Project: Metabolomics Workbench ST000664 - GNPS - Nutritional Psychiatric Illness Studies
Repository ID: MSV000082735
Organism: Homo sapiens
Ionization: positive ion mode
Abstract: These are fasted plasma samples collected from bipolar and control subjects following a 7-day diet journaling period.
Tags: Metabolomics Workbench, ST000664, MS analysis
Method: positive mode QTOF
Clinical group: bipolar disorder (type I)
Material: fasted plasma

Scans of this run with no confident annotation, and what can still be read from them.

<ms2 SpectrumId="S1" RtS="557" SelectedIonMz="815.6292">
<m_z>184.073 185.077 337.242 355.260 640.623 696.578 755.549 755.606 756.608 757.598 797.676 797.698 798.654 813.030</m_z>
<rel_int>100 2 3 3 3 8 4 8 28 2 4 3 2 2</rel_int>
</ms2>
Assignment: Assigned ions: 755.606 C43H84N2O6P+, 184.073 C5H15NO4P+. Ion formula probably C45H88N2O8P+.

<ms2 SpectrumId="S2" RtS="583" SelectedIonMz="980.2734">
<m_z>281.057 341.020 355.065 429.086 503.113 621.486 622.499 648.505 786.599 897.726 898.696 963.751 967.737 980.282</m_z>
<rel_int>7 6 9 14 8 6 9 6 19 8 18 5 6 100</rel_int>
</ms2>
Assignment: Likely siloxane background ion. A better scan would help confirm this.

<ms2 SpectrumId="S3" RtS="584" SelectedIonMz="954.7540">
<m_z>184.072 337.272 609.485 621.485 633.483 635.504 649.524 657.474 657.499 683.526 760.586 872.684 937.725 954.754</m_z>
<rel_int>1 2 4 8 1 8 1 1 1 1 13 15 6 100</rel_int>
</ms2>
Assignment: Precursor loses NH3 to 937.725. Assigned ions: 760.586 C49H78NO5+, 635.504 C42H67O4+. The ion is C62H100NO6+.
